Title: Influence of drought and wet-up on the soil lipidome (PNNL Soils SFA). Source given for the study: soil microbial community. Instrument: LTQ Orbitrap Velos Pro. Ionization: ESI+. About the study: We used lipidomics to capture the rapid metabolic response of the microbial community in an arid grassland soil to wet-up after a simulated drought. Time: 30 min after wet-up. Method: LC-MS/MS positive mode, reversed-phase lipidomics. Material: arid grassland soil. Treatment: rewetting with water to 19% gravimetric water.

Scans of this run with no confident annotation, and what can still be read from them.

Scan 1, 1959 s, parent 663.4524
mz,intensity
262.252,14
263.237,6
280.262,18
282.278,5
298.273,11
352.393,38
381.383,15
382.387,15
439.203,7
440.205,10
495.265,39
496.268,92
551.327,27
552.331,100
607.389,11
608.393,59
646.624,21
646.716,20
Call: Composition C42H64O4P+; not identified further. Some main peaks are unassigned, so the spectrum may be mixed.

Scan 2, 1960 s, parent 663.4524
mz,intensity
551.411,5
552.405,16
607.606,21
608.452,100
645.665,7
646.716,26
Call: Composition C42H64O4P+; not identified further. This scan alone may not settle the call. Some main peaks are unassigned, so the spectrum may be mixed.

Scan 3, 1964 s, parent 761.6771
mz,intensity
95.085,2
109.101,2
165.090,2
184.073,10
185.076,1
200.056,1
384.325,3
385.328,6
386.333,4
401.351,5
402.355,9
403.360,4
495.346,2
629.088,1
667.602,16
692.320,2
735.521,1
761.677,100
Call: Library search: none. No formula scored well. By mass alone: 109.101 C8H13+, 95.085 C7H11+.

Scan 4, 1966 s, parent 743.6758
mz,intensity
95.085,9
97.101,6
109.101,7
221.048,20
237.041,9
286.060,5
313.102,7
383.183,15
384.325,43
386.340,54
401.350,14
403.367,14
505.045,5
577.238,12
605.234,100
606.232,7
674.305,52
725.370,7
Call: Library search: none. No formula scored well. By mass alone: 109.101 C8H13+, 97.101 C7H13+, 95.085 C7H11+.

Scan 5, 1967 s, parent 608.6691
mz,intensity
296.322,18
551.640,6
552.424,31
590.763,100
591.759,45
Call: Likely inorganic or metal-containing ion. This scan alone may not settle the call. Estimated probability 0.78.

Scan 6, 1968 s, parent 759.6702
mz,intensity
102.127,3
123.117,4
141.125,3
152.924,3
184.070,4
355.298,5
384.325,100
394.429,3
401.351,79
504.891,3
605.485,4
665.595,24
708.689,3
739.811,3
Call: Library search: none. Formula candidates: C44H92N2O5P+, score 0.21; C51H87N2O2+, score 0.10.

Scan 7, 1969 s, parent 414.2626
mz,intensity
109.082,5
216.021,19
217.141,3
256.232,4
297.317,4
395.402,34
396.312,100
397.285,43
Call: Composition C25H36NO4+; not identified further. This scan alone may not settle the call. Some main peaks are unassigned, so the spectrum may be mixed.

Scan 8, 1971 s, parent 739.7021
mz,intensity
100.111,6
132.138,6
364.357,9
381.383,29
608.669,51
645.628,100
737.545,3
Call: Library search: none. Formula candidates: C49H91N2O2+, score 0.53. Under C49H91N2O2+: peaks explained: 645.628 C42H81N2O2+, 608.669 C41H86NO+, 381.383 C24H49N2O+, 364.357 C24H46NO+, 132.138 C7H18NO+, 100.111 C6H14N+.
